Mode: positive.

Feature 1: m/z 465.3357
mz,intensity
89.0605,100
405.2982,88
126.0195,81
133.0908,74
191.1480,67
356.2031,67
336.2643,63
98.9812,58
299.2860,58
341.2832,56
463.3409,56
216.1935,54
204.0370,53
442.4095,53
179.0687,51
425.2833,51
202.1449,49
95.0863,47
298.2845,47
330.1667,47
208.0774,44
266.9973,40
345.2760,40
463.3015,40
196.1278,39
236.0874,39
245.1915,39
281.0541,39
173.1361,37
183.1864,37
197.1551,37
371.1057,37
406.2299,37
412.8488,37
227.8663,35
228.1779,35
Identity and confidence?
Best ion formula, uncertain: C29H46NaO3+. Another ion of the same compound would help confirm this. It comes off at 466 s.

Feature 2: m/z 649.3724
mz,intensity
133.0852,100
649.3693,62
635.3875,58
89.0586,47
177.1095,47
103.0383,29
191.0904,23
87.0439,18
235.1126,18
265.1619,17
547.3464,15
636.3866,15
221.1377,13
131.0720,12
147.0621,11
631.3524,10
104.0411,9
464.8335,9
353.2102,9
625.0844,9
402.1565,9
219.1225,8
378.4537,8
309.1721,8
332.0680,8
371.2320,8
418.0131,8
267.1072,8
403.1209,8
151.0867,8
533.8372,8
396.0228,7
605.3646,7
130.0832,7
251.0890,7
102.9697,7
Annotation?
Small ions: 103.0383 C4H7O3+, 89.0586 C4H9O2+, 87.0439 C4H7O2+. Commonly read as 89.0586 (polyethylene glycol unit), though other structures fit. It comes off at 185 s.

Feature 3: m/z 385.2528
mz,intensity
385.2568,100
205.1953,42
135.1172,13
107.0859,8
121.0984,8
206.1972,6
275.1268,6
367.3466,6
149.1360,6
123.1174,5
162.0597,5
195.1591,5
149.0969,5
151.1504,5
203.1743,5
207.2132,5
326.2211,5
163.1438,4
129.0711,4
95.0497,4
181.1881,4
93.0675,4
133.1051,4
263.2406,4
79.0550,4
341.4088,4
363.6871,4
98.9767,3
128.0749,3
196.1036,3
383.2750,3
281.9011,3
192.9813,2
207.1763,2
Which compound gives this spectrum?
Small ions: 163.1438 C7H19N2O2+, 135.1172 C10H15+, 123.1174 C9H15+, 107.0859 C8H11+, 95.0497 C6H7O+, 79.0550 C6H7+. It comes off at 391 s.

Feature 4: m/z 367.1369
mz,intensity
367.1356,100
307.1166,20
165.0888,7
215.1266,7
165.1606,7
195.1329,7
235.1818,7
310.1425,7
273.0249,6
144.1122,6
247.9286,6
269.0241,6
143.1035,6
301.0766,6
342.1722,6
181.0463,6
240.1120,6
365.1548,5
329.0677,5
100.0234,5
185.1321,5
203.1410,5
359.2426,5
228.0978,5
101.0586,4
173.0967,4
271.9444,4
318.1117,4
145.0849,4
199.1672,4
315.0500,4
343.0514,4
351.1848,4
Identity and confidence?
Best ion formula, uncertain: C16H24NaO8+. It comes off at 249 s.

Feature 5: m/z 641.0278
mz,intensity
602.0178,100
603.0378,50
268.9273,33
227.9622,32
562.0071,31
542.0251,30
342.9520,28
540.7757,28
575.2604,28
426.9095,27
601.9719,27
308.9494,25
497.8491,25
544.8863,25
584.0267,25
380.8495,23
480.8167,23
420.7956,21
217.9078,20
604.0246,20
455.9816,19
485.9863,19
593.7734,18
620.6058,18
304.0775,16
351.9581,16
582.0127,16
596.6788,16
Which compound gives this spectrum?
Reads as inorganic or metal-containing ion. It comes off at 62 s.

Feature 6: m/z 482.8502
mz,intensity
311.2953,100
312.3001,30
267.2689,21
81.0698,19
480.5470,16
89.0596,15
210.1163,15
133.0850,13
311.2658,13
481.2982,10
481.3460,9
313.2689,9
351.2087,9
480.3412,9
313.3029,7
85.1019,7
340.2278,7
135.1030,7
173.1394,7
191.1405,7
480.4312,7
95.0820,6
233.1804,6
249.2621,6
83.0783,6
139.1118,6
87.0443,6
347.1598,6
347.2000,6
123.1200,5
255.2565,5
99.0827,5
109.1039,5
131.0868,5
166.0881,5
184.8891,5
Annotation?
Small ions: 139.1118 C9H15O+, 89.0596 C4H9O2+, 87.0443 C4H7O2+, 85.1019 C6H13+, 81.0698 C6H9+. It comes off at 474 s.

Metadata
Organism or sample type: Homo sapiens
Instrument: maXis impact HD
Preparation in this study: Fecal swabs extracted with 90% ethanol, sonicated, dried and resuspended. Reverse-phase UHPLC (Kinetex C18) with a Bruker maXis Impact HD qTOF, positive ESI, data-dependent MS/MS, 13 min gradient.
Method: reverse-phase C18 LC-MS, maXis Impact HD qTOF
Material: stool (fecal swab)
Extract: 90% ethanol-water
Dataset: American Gut Phase 1 - Metabolomics
Keywords: human, stool, fecal, metabolome
MassIVE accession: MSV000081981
